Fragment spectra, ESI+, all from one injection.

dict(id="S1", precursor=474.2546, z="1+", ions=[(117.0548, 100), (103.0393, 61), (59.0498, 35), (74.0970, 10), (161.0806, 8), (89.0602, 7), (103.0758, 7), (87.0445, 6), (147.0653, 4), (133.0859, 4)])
[M+NH4]+ of C19H36O12, probably COC(=O)COCCOCCOCCOCCOCCOCCOCCOCC(=O)O. Likely class: Carboxylic acids and derivatives. Estimated probability 0.71. RT 4.0 min.
Peak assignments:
  161.0806 C7H13O4+ (*CCOCCOCC(=O)OC)
  147.0653 C6H11O4+
  133.0859 C6H13O3+
  117.0548 C5H9O3+ (*CCOCC(=O)OC)
  103.0758 C5H11O2+
  103.0393 C4H7O3+
  89.0602 C4H9O2+
  87.0445 C4H7O2+
  59.0498 C3H7O+
Ranked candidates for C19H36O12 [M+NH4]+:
  COC(=O)COCCOCCOCCOCCOCCOCCOCCOCC(=O)O (0.71)
  none of these (0.29)

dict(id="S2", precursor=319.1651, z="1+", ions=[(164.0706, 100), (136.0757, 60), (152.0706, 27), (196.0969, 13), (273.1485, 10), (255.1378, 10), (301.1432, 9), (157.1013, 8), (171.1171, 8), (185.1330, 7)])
C17H23N2O4+; most likely C17H22N2O4 as [M+H]+. No structure assigned. Estimated probability 0.86. RT 5.2 min.
Peak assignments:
  196.0969 C10H14NO3+
  185.1330 C14H17+
  171.1171 C13H15+
  164.0706 C9H10NO2+
  157.1013 C12H13+
  152.0706 C8H10NO2+
  136.0757 C8H10NO+

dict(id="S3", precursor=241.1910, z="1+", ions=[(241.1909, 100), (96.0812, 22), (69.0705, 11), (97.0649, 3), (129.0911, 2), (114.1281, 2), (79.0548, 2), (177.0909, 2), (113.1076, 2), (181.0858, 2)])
Ion formula probably C13H25N2O2+. Estimated probability 0.75. RT 3.0 min.
Peak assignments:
  241.1909 precursor
  129.0911 C7H13O2+
  114.1281 C7H16N+
  113.1076 C6H13N2+
  97.0649 C6H9O+
  96.0812 C6H10N+
  79.0548 C6H7+
  69.0705 C5H9+

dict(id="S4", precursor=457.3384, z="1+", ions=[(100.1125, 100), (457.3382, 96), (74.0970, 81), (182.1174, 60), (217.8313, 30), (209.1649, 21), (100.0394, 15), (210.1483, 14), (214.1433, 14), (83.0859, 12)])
C23H45N4O5+; most likely C23H44N4O5 as [M+H]+. No structure assigned. Likely class: Carboxylic acids and derivatives. Estimated probability 0.89. RT 2.9 min.
Peak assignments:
  457.3382 precursor
  214.1433 C11H20NO3+
  209.1649 C12H21N2O+
  182.1174 C10H16NO2+
  100.1125 C6H14N+
  100.0394 C4H6NO2+
  83.0859 C6H11+
  74.0970 C4H12N+
Ranked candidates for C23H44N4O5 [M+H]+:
  COC(=O)CCC(=O)NCCCCCCNC(=O)CCCCC(=O)NCCCCCCN (in silico) (0.16)
  none of these (0.84)

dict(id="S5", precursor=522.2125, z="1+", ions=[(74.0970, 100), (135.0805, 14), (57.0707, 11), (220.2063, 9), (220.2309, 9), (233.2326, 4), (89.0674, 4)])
Formula candidates: C29H32NO8+, score 0.54. The first would be C29H31NO8 as [M+H]+. Under C29H32NO8+: peaks explained: 135.0805 C9H11O+, 74.0970 C4H12N+, 57.0707 C4H9+. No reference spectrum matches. RT 9.5 min.

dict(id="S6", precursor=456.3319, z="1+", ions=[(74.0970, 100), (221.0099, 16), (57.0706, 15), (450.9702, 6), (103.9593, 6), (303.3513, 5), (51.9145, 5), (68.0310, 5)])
Ion formula probably C25H46NO6+. Estimated probability 0.59. RT 9.3 min.
Peak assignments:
  74.0970 C4H12N+
  57.0706 C4H9+

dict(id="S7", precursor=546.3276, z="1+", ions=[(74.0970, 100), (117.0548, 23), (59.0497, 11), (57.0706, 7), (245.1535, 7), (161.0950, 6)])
Formula candidates: C27H48NO10+, score 0.66. Under C27H48NO10+: fragment formulas: 245.1535 C16H21O2+, 117.0548 C5H9O3+, 59.0497 C3H7O+, 57.0706 C4H9+. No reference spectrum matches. RT 8.7 min.

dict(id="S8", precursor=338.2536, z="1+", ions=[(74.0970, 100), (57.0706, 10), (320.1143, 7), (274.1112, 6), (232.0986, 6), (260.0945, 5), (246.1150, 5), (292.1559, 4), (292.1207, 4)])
Ion formula probably C16H36NO6+. Estimated probability 0.57. RT 4.2 min.
Peak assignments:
  57.0706 C4H9+

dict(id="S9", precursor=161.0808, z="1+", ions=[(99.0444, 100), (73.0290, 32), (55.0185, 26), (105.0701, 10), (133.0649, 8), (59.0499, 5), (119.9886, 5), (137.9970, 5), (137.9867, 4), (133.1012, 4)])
C7H13O4+; most likely C7H12O4 as [M+H]+. No structure assigned. Estimated probability 0.81. RT 2.1 min.
Peak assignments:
  99.0444 C5H7O2+
  73.0290 C3H5O2+
  59.0499 C3H7O+
  55.0185 C3H3O+

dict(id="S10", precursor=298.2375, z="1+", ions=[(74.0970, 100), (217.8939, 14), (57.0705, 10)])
Ion formula probably C17H32NO3+. Estimated probability 0.86. RT 6.9 min.
Peak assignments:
  74.0970 C4H12N+
  57.0705 C4H9+

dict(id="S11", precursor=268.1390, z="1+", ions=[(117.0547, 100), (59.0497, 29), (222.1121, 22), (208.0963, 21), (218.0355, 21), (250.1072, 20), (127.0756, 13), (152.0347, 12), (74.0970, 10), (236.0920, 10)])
Ion formula probably C10H22NO7+. Estimated probability 0.57. RT 3.2 min.
Peak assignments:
  152.0347 C7H6NO3+
  127.0756 C7H11O2+
  117.0547 C5H9O3+
  74.0970 C4H12N+
  59.0497 C3H7O+

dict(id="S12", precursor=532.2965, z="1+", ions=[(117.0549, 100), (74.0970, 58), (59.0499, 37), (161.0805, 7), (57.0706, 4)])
Ion formula probably C22H46NO13+. Likely class: Carboxylic acids and derivatives. Estimated probability 0.76. RT 4.9 min.
Peak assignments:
  161.0805 C7H13O4+
  117.0549 C5H9O3+
  59.0499 C3H7O+
  57.0706 C4H9+

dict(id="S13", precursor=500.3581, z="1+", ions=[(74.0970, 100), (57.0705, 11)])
Low-mass fragments fit 74.0970 C4H12N+. Formula candidates: C27H50NO7+, score 0.47. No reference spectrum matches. RT 9.3 min.

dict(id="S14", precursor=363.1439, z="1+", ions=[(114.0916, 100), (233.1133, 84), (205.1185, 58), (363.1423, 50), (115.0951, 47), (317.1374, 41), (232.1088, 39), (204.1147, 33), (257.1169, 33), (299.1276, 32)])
Neutral losses: CH2O2 + H2O to 299.1276. Low-mass fragments fit 114.0916 C6H12NO+. No confident formula. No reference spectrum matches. RT 4.7 min.

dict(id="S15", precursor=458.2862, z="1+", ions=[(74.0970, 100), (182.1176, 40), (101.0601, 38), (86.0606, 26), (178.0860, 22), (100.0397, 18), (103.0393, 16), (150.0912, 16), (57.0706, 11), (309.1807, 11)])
Ion formula probably C22H40N3O7+. This ion alone may not settle the call. Estimated probability 0.65. RT 4.6 min.
Peak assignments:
  309.1807 C16H25N2O4+
  182.1176 C10H16NO2+
  178.0860 C10H12NO2+
  150.0912 C9H12NO+
  103.0393 C4H7O3+
  101.0601 C5H9O2+
  100.0397 C4H6NO2+
  86.0606 C4H8NO+
  74.0970 C4H12N+
  57.0706 C4H9+

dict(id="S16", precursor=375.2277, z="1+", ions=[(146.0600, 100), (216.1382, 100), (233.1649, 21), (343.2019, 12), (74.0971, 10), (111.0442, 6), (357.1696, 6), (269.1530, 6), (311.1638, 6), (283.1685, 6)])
C21H31N2O4+; most likely C21H30N2O4 as [M+H]+. No structure assigned. Estimated probability 0.72. RT 6.7 min.
Peak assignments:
  343.2019 C20H27N2O3+
  311.1638 C20H23O3+
  233.1649 C14H21N2O+
  216.1382 C14H18NO+
  146.0600 C9H8NO+
  111.0442 C6H7O2+
  74.0971 C4H12N+

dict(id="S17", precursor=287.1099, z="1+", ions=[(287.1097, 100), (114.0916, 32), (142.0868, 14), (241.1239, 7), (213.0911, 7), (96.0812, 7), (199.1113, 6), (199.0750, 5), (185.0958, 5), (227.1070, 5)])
Low-mass fragments fit 114.0916 C6H12NO+. No confident formula. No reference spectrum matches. RT 3.8 min.

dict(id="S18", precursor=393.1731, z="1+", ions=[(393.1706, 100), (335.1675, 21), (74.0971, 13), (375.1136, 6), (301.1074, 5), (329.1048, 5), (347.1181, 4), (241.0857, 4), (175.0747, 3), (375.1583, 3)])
No confident formula. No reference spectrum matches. RT 2.4 min.

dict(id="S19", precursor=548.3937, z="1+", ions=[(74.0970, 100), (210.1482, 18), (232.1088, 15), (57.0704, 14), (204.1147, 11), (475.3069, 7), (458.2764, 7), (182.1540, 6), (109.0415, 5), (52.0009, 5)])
Low-mass fragments fit 74.0970 C4H12N+, 57.0704 C4H9+. No confident formula. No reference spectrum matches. RT 5.3 min.

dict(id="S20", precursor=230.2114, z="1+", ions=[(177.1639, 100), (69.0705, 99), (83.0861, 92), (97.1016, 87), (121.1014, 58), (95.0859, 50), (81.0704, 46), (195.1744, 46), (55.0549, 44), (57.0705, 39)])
C13H28NO2+; most likely C13H27NO2 as [M+H]+. No structure assigned. Likely class: Fatty Acyls. Estimated probability 0.82. RT 6.9 min.
Peak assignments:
  195.1744 C13H23O+
  177.1639 C13H21+
  121.1014 C9H13+
  97.1016 C7H13+
  95.0859 C7H11+
  83.0861 C6H11+
  81.0704 C6H9+
  69.0705 C5H9+
  57.0705 C4H9+
  55.0549 C4H7+
Ranked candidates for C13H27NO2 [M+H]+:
  NC(=O)CCCCCCCCCCCCO (in silico) (0.07)
  13-amino-tridecanoic acid, NCCCCCCCCCCCCC(=O)O (0.05)
  12-aminotridecanoic acid, CC(N)CCCCCCCCCCC(=O)O (0.05)
  none of these (0.83)

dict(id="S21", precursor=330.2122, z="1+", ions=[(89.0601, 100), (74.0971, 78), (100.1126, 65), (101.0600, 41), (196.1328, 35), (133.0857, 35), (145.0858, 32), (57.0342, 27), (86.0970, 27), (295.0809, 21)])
Low-mass fragments fit 101.0600 C5H9O2+, 100.1126 C6H14N+, 89.0601 C4H9O2+, 86.0970 C5H12N+, 74.0971 C4H12N+. Possible markers: 89.0601 (polyethylene glycol unit), 86.0970 (leucine or isoleucine immonium). No confident formula. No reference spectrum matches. RT 2.0 min.

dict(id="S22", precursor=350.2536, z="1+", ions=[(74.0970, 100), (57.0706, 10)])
Ion formula probably C17H36NO6+. Estimated probability 0.66. RT 7.4 min.
Peak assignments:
  74.0970 C4H12N+
  57.0706 C4H9+

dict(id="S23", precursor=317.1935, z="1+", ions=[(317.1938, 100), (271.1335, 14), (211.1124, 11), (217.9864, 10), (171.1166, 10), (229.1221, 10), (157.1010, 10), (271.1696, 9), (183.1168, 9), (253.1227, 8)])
Composition C14H30NaO6+; not identified further. This ion alone may not settle the call. RT 5.1 min.

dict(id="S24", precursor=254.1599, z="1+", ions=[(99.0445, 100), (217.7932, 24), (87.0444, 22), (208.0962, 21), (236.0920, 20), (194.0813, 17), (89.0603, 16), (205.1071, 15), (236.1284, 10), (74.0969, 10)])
Ion formula probably C10H24NO6+. Estimated probability 0.54. RT 2.6 min.
Peak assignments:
  205.1071 C9H17O5+
  99.0445 C5H7O2+
  89.0603 C4H9O2+
  87.0444 C4H7O2+
  74.0969 C4H12N+

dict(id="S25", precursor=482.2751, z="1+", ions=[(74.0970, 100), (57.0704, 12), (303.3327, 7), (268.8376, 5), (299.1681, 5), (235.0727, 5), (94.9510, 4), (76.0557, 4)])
Low-mass fragments fit 74.0970 C4H12N+, 57.0704 C4H9+. No confident formula. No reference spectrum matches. RT 9.2 min.

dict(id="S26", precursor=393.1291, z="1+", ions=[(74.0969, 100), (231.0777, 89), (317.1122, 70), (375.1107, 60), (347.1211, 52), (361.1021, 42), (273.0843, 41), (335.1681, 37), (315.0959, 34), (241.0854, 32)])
Neutral losses: C6H10O5 to 231.0777. Low-mass fragments fit 74.0969 C4H12N+. No confident formula. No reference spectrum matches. RT 2.5 min.

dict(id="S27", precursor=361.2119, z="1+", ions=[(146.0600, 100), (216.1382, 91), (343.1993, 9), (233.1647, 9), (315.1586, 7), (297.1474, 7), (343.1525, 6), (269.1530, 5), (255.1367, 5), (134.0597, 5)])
C20H29N2O4+; most likely C20H28N2O4 as [M+H]+. No structure assigned. Estimated probability 0.83. RT 5.7 min.
Peak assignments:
  233.1647 C14H21N2O+
  216.1382 C14H18NO+
  146.0600 C9H8NO+
  134.0597 C8H8NO+

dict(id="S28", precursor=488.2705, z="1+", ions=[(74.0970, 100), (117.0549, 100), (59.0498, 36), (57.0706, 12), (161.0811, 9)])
Ion formula probably C20H42NO12+. Estimated probability 0.72. RT 4.7 min.
Peak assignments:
  161.0811 C7H13O4+
  117.0549 C5H9O3+
  59.0498 C3H7O+
  57.0706 C4H9+

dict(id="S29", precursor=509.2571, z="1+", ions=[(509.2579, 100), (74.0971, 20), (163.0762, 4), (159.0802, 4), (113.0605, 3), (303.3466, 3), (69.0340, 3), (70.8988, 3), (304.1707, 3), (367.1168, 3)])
Composition C21H42NaO12+; not identified further. This ion alone may not settle the call. RT 4.0 min.

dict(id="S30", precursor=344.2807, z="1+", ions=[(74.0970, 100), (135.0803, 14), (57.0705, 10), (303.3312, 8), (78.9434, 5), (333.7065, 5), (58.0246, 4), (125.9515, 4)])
Low-mass fragments fit 135.0803 C9H11O+, 74.0970 C4H12N+. No confident formula. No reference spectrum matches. RT 7.6 min.

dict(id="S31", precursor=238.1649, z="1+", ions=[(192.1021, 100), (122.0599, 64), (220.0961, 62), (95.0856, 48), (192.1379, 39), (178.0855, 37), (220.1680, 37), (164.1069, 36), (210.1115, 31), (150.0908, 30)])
No confident formula. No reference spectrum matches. RT 2.1 min.

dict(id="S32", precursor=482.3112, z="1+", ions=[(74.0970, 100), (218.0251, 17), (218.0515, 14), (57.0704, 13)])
Ion formula probably C26H44NO7+. This ion alone may not settle the call. Estimated probability 0.86. RT 9.0 min.
Peak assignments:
  74.0970 C4H12N+
  57.0704 C4H9+

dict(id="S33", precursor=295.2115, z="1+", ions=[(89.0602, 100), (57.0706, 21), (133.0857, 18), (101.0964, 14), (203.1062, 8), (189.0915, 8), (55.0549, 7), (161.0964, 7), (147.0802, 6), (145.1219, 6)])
[M+H]+ of C14H30O6; a weak lead is 2-[2-[2-[2-(2-butoxyethoxy)ethoxy]ethoxy]ethoxy]ethanol, CCCCOCCOCCOCCOCCOCCO or something close to it. Estimated probability 0.50. RT 5.1 min.
Peak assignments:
  161.0964 C11H13O+
  147.0802 C10H11O+
  145.1219 C8H17O2+
  133.0857 C6H13O3+
  101.0964 C6H13O+
  89.0602 C4H9O2+
  57.0706 C4H9+
  55.0549 C4H7+
Ranked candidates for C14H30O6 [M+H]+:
  2-[2-[2-[2-(2-butoxyethoxy)ethoxy]ethoxy]ethoxy]ethanol, CCCCOCCOCCOCCOCCOCCO (0.41)
  none of these (0.59)

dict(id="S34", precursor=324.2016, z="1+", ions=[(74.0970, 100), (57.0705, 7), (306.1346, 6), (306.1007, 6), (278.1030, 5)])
Low-mass fragments fit 74.0970 C4H12N+. Formula candidates: C14H30NO7+, score 0.36. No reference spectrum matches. RT 2.8 min.

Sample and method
Source given for the study: environmental samples
Mass spectrometer: Q Exactive
Sample: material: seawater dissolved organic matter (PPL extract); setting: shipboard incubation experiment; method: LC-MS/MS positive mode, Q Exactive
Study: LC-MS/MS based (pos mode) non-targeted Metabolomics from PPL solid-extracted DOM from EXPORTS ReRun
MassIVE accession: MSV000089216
